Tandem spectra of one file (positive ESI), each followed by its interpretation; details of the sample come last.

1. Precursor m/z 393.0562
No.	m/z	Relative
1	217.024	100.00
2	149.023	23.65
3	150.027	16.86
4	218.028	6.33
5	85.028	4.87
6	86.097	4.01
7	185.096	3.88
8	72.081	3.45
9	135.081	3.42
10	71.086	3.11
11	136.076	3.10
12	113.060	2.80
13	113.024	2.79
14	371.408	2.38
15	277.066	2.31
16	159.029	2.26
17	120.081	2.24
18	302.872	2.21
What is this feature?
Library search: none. Tentative formulas, best first: C16H13N2O10+ (85% of fragment height). If right, neutral C16H12N2O10, [M+H]+. Under C16H13N2O10+: main product ions: 149.023 C8H5O3+, 85.028 C4H5O2+. Mass differences fit C6H8O6 to 217.024. RT = 2.5 min

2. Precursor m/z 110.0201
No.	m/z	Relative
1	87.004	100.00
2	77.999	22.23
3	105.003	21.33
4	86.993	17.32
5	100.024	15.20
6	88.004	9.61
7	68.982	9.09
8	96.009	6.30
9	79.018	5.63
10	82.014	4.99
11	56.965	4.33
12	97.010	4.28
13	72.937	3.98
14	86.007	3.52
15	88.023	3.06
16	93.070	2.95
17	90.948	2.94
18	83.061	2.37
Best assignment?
Reads as magnesium adduct ion (MgC2H4N3O+). (p = 0.65). RT = 2.5 min

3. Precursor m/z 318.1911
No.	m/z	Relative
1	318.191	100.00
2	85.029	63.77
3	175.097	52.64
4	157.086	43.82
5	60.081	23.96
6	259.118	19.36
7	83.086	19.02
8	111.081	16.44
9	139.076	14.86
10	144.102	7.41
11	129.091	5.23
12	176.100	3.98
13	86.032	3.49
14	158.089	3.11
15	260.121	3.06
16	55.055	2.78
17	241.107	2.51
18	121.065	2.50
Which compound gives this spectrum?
A weak lead: CAR 8:1;O2, C15H27NO6, [M+H]+. (p = 0.52). RT = 2.3 min.
Peak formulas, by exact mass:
  318.191 C15H28NO6+ (precursor)
  259.118 C12H19O6+ loss of C3H9N
  175.097 C8H15O4+
  157.086 C8H13O3+
  144.102 C7H14NO2+
  139.076 C8H11O2+
  129.091 C7H13O2+
  111.081 C7H11O+
  85.029 C4H5O2+
  83.086 C6H11+
  60.081 C3H10N+
  55.055 C4H7+

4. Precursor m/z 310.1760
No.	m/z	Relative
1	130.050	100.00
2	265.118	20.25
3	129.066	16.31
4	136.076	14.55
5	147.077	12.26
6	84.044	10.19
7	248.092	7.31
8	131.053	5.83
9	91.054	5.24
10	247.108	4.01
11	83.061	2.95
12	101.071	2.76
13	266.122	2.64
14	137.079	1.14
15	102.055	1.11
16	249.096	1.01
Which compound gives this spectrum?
Tentative composition C15H24N3O4+. Likely class: Carboxylic acids and derivatives. (p = 0.89). RT = 2.0 min.
Peak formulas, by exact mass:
  265.118 C13H17N2O4+ loss of C2H7N
  247.108 C13H15N2O3+ loss of C2H9NO
  147.077 C5H11N2O3+
  136.076 C8H10NO+
  130.050 C5H8NO3+
  129.066 C5H9N2O2+
  91.054 C7H7+
  84.044 C4H6NO+

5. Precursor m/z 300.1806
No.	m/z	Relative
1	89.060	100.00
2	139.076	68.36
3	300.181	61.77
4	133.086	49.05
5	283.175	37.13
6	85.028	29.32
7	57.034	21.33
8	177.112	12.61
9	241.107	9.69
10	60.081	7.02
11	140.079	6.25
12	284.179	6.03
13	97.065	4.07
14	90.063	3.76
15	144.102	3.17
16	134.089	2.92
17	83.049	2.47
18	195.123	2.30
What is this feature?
Composition C15H26NO5+; not identified further. A better scan would help confirm this. (p = 0.97). RT = 1.9 min.
Peak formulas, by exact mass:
  300.181 C15H26NO5+ (precursor)
  241.107 C12H17O5+ loss of C3H9N
  177.112 C8H17O4+
  139.076 C8H11O2+
  133.086 C6H13O3+
  97.065 C6H9O+
  89.060 C4H9O2+
  85.028 C4H5O2+
  60.081 C3H10N+
  57.034 C3H5O+

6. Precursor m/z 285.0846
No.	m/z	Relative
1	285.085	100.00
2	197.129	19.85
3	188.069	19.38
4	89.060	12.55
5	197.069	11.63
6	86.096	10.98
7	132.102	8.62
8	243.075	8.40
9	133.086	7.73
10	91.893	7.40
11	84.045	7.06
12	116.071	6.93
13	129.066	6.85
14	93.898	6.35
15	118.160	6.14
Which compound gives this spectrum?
Composition C13H14N2NaO4+; not identified further. This ion alone may not settle the call. (p = 0.90). RT = 2.2 min.
Peak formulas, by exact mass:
  285.085 C13H14N2NaO4+ (precursor)
  243.075 C11H12N2NaO3+ loss of C2H2O
  197.069 C10H10N2NaO+ loss of C3H4O3
  188.069 C9H11NNaO2+ loss of C4H3NO2
  129.066 C5H9N2O2+
  116.071 C5H10NO2+
  89.060 C4H9O2+
  84.045 C4H6NO+

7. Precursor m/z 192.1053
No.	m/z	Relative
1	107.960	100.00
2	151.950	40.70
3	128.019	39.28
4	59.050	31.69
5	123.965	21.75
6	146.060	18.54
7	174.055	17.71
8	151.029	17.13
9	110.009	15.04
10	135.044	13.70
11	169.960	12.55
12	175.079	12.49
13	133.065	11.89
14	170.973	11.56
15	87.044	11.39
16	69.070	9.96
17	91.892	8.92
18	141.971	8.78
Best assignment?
Tentative composition C8H18NO2S+. This spectrum alone may not be enough to confirm it. Some main peaks are unassigned, so the spectrum may be mixed. RT = 2.1 min

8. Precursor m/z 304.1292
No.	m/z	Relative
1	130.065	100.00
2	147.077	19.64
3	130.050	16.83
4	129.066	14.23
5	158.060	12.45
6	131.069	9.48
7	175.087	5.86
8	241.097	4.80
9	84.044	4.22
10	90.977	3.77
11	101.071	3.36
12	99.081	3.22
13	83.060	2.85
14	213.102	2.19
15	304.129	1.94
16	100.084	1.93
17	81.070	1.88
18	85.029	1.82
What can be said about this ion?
Likely indol-3-ylacetylglutamine, NC(=O)CCC(NC(=O)Cc1c[nH]c2ccccc12)C(=O)O (C15H17N3O4, [M+H]+). Likely class: Carboxylic acids and derivatives. (p = 0.72). RT = 2.4 min.
Possible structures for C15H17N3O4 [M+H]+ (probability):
  indol-3-ylacetylglutamine, NC(=O)CCC(NC(=O)Cc1c[nH]c2ccccc12)C(=O)O, p=0.72
  none of these, p=0.28
Peak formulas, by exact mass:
  304.129 C15H18N3O4+ (precursor)
  241.097 C14H13N2O2+ loss of CH5NO2
  175.087 C10H11N2O+
  158.060 C10H8NO+
  147.077 C5H11N2O3+
  130.065 C9H8N+ indolylmethyl (quinolinium)
  130.050 C5H8NO3+
  129.066 C5H9N2O2+
  84.044 C4H6NO+

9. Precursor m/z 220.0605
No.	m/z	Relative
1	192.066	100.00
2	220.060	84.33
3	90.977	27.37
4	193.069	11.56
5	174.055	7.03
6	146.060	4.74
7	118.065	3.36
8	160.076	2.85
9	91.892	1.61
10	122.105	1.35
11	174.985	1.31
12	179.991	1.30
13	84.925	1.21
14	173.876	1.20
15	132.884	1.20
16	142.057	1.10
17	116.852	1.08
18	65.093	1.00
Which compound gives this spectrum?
Tentative composition C11H10NO4+. This spectrum alone may not be enough to confirm it. (p = 0.81). RT = 2.4 min.
Possible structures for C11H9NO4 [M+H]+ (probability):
  4-hydroxy-8-methoxyquinoline-2-carboxylic acid, COc1cccc2c(O)cc(C(=O)O)nc12, p=0.40
  none of these, p=0.60
Peak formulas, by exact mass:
  220.060 C11H10NO4+ (precursor)
  192.066 C10H10NO3+ loss of CO
  174.055 C10H8NO2+ loss of CH2O2
  146.060 C9H8NO+ loss of C2H2O3

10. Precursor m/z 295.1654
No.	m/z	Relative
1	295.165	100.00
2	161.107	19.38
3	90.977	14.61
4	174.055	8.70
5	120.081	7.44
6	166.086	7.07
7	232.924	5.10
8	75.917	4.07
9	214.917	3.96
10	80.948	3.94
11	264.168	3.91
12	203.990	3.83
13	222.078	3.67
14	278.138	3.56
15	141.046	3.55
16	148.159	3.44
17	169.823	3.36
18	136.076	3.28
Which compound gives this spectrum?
Composition C15H23N2O4+; not identified further. A better scan would help confirm this. RT = 2.0 min

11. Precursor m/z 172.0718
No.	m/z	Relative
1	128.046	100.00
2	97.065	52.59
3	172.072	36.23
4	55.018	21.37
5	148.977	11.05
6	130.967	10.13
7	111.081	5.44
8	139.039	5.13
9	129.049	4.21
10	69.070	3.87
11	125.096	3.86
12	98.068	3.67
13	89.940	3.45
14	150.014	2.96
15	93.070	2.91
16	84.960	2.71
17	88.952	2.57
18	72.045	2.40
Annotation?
[M+H]+ of C6H9N3O3; best candidate, uncertain: Metronidazole, Cc1ncc([N+](=O)[O-])n1CCO. (p = 0.70). RT = 2.5 min.
Possible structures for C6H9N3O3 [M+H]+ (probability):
  Metronidazole, Cc1ncc([N+](=O)[O-])n1CCO, p=0.70
  none of these, p=0.30
Peak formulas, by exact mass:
  172.072 C6H10N3O3+ (precursor)
  128.046 C4H6N3O2+ loss of C2H4O
  55.018 C3H3O+

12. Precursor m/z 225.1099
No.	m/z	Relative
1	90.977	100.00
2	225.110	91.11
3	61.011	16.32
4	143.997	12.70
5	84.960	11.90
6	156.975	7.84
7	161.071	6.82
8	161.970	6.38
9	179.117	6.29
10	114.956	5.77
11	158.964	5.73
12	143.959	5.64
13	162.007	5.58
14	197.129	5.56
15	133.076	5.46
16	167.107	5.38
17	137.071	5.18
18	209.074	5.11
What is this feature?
Composition C10H18NaO4+; not identified further. This ion alone may not settle the call. Some main peaks are unassigned, so the spectrum may be mixed. RT = 2.5 min

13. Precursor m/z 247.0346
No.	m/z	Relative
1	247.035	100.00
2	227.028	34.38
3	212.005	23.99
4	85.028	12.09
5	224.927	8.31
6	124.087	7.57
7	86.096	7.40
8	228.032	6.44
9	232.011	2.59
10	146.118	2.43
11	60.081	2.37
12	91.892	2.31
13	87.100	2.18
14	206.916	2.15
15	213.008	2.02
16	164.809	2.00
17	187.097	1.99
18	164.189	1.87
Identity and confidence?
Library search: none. No formula scored well. Mass differences fit HF to 227.028. RT = 2.2 min

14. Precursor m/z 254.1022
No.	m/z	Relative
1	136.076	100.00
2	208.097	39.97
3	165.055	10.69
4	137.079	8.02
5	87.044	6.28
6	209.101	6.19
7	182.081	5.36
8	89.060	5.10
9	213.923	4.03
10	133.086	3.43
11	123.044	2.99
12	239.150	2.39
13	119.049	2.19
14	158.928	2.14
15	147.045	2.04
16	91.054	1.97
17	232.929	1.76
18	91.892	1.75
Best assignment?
Likely N-Lactoyl-tyrosine (N-Lac-Tyr), CC(O)C(=O)NC(Cc1ccc(O)cc1)C(=O)O (C12H15NO5, [M+H]+). Likely class: Carboxylic acids and derivatives. (p = 0.73). RT = 1.9 min.
Possible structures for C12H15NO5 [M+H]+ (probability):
  N-Lactoyl-tyrosine (N-Lac-Tyr), CC(O)C(=O)NC(Cc1ccc(O)cc1)C(=O)O, p=0.73
  none of these, p=0.27
Peak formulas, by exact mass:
  208.097 C11H14NO3+ loss of CH2O2
  182.081 C9H12NO3+ loss of C3H4O2
  165.055 C9H9O3+ loss of C3H7NO2
  136.076 C8H10NO+ tyrosine immonium
  89.060 C4H9O2+
  87.044 C4H7O2+

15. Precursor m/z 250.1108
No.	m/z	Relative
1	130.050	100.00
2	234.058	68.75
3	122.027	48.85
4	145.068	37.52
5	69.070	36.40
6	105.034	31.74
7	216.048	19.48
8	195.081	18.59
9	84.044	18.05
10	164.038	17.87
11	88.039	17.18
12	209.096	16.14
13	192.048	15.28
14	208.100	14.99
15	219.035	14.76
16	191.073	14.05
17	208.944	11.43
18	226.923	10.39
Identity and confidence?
Ion C10H20NO4S+, likely [M+H]+ of C10H19NO4S; structure open. Likely class: Carboxylic acids and derivatives. (p = 0.77). RT = 2.3 min.
Possible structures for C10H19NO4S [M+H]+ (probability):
  N-acetylfelinine*, CC(=O)NC(CSC(C)(C)CCO)C(=O)O, p=0.32
  none of these, p=0.68
Peak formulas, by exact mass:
  208.100 C8H18NO3S+ loss of C2H2O
  191.073 C8H15O3S+ loss of C2H5NO
  164.038 C5H10NO3S+ loss of C5H10O
  145.068 C7H13OS+
  130.050 C5H8NO3+
  122.027 C3H8NO2S+
  105.034 C7H5O+
  88.039 C3H6NO2+
  84.044 C4H6NO+
  69.070 C5H9+

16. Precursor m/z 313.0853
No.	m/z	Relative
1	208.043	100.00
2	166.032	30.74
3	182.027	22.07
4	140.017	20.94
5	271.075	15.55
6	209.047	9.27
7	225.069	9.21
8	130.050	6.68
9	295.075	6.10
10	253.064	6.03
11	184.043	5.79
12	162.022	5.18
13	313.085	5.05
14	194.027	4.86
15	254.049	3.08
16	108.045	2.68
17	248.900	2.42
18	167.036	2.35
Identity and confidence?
Likely Acetaminophen mercapturate, CC(=O)Nc1ccc(O)c(SCC(NC(C)=O)C(=O)O)c1 (C13H16N2O5S, [M+H]+). Likely class: Carboxylic acids and derivatives. (p = 0.75). RT = 2.0 min.
Possible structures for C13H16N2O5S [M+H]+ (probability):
  Acetaminophen mercapturate, CC(=O)Nc1ccc(O)c(SCC(NC(C)=O)C(=O)O)c1, p=0.75
  none of these, p=0.25
Peak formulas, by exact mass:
  313.085 C13H17N2O5S+ (precursor)
  295.075 C13H15N2O4S+ loss of H2O
  271.075 C11H15N2O4S+ loss of C2H2O
  253.064 C11H13N2O3S+ loss of C2H4O2
  225.069 C10H13N2O2S+ loss of C3H4O3
  208.043 C10H10NO2S+
  194.027 C9H8NO2S+
  184.043 C8H10NO2S+
  182.027 C8H8NO2S+
  166.032 C8H8NOS+
  162.022 C5H8NO3S+
  140.017 C6H6NOS+
  130.050 C5H8NO3+

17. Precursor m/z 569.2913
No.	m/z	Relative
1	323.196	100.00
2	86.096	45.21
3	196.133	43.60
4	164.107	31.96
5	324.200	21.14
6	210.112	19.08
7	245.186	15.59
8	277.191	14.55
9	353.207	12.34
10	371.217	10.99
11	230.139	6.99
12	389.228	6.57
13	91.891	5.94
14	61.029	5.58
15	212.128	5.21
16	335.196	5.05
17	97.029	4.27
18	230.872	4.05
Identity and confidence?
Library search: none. No formula scored well. Mass differences fit C12H20O10 to 245.186. Fragments with one fitting formula: 164.107 C10H14NO+, 86.096 C5H12N+, 61.029 C2H5O2+. Possible markers: 86.096 (leucine or isoleucine immonium). RT = 2.1 min

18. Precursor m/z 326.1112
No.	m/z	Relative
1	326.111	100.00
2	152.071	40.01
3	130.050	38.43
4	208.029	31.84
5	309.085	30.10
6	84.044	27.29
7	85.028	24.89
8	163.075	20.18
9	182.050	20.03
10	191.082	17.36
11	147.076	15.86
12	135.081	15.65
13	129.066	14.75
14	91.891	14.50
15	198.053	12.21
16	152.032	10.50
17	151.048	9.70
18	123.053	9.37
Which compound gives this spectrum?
[M+Na]+ of C15H17N3O4; best candidate, uncertain: indol-3-ylacetylglutamine, NC(=O)CCC(NC(=O)Cc1c[nH]c2ccccc12)C(=O)O. Likely class: Carboxylic acids and derivatives. This ion alone may not settle the call. (p = 0.67). RT = 2.4 min.
Peak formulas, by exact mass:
  326.111 C15H17N3NaO4+ (precursor)
  309.085 C15H14N2NaO4+ loss of NH3
  198.053 C10H9NNaO2+
  191.082 C10H11N2O2+
  163.075 C10H11O2+
  152.071 C8H10NO2+
  152.032 C5H7NNaO3+
  151.048 C5H8N2NaO2+
  147.076 C5H11N2O3+
  135.081 C9H11O+
  130.050 C5H8NO3+
  129.066 C5H9N2O2+
  123.053 C4H8N2NaO+
  85.028 C4H5O2+
  84.044 C4H6NO+

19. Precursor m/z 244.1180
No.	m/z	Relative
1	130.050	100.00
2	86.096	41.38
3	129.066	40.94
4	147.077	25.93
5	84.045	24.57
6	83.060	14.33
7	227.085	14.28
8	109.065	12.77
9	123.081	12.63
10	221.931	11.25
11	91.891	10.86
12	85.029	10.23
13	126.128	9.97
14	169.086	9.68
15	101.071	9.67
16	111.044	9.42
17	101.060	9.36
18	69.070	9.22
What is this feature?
Ion C11H18NO5+, likely [M+H]+ of C11H17NO5; structure open. Likely class: Carboxylic acids and derivatives. (p = 0.80). RT = 2.4 min.
Peak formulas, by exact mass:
  169.086 C9H13O3+ loss of C2H5NO2
  130.050 C5H8NO3+
  126.128 C8H16N+
  123.081 C8H11O+
  111.044 C6H7O2+
  109.065 C7H9O+
  101.060 C5H9O2+
  86.096 C5H12N+
  85.029 C4H5O2+
  84.045 C4H6NO+
  69.070 C5H9+

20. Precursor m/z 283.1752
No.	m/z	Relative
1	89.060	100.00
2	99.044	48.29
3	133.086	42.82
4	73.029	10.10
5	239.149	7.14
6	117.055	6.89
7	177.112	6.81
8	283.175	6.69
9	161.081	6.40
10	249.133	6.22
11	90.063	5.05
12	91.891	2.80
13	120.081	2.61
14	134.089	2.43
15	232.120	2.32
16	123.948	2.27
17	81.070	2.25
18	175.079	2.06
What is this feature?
Likely Hexaethylene glycol, OCCOCCOCCOCCOCCOCCO (C12H26O7, [M+H]+). Likely class: Organooxygen compounds. (p = 0.89). RT = 1.9 min.
Possible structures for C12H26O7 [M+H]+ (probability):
  Hexaethylene glycol, OCCOCCOCCOCCOCCOCCO, p=0.89
  none of these, p=0.11
Peak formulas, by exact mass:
  283.175 C12H27O7+ (precursor)
  249.133 C11H21O6+ loss of CH6O
  239.149 C10H23O6+ loss of C2H4O
  177.112 C8H17O4+
  133.086 C6H13O3+
  117.055 C5H9O3+
  99.044 C5H7O2+
  89.060 C4H9O2+
  73.029 C3H5O2+

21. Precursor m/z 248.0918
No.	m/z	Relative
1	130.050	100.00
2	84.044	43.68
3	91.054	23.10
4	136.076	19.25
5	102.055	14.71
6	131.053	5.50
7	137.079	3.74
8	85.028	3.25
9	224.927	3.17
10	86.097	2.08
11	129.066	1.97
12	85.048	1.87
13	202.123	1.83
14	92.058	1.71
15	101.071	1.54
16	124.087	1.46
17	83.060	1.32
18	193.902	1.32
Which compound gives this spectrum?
[M+H-H2O]+ of C13H15NO5; a weak lead is N-Phenylacetylglutamic acid, O=C(O)CCC(NC(=O)Cc1ccccc1)C(=O)O or something close to it. Likely class: Carboxylic acids and derivatives. (p = 0.63). RT = 2.0 min.
Possible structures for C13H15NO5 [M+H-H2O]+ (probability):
  N-Phenylacetylglutamic acid, O=C(O)CCC(NC(=O)Cc1ccccc1)C(=O)O, p=0.45
  none of these, p=0.55
Peak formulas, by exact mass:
  136.076 C8H10NO+
  130.050 C5H8NO3+
  102.055 C4H8NO2+
  91.054 C7H7+
  84.044 C4H6NO+

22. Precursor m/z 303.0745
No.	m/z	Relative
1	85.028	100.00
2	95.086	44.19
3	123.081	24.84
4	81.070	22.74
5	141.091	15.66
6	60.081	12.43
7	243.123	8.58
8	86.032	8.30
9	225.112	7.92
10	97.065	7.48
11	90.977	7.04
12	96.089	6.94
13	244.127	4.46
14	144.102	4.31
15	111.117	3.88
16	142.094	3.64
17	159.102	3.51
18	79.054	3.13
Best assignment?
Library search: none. No formula scored well. Fragments with one fitting formula: 141.091 C8H13O2+, 123.081 C8H11O+, 97.065 C6H9O+, 95.086 C7H11+, 85.028 C4H5O2+, 81.070 C6H9+, 60.081 C3H10N+. Possible markers: 85.028 (the acylcarnitine marker). RT = 2.1 min

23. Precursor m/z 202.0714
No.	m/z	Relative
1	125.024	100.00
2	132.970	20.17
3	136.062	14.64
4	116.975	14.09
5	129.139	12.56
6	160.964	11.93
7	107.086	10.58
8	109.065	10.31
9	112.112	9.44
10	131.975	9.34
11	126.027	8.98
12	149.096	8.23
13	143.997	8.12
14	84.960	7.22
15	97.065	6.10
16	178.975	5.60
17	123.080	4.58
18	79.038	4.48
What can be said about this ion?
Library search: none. No formula scored well. Fragments with one fitting formula: 136.062 C5H6N5+, 125.024 C6H5O3+, 97.065 C6H9O+. RT = 2.4 min

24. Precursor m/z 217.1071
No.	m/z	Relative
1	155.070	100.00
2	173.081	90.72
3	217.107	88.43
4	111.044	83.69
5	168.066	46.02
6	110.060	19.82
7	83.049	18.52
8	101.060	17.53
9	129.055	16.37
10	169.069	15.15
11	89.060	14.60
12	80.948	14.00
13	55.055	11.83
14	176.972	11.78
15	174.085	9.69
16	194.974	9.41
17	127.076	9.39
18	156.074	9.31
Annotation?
[M+H]+ of C10H16O5; best candidate, uncertain: Lactone G (AA-DEG), O=C1CCCCC(=O)OCCOCCO1. (p = 0.60). RT = 2.3 min.
Possible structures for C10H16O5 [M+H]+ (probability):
  Lactone G (AA-DEG), O=C1CCCCC(=O)OCCOCCO1, p=0.60
  none of these, p=0.40
Peak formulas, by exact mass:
  217.107 C10H17O5+ (precursor)
  173.081 C8H13O4+ loss of C2H4O
  155.070 C8H11O3+ loss of C2H6O2
  129.055 C6H9O3+ loss of C4H8O2
  127.076 C7H11O2+ loss of C3H6O3
  111.044 C6H7O2+
  101.060 C5H9O2+
  89.060 C4H9O2+
  83.049 C5H7O+
  55.055 C4H7+

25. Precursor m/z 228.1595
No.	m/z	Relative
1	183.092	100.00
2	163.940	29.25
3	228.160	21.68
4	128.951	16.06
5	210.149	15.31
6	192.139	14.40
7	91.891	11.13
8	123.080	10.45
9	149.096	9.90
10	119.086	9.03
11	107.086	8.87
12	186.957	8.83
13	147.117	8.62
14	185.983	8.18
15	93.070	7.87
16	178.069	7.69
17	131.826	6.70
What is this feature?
Tentative composition C12H22NO3+. Some main peaks are unassigned, so the spectrum may be mixed. RT = 2.3 min

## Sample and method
Species: Homo sapiens
Mass spectrometer: Q Exactive
Study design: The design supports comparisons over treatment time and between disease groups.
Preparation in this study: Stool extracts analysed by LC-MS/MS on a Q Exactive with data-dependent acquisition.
Time: week 2
Material: feces
Clinical group: Crohn's disease
Title: Untargeted Metabolomics Samples UCSD
MassIVE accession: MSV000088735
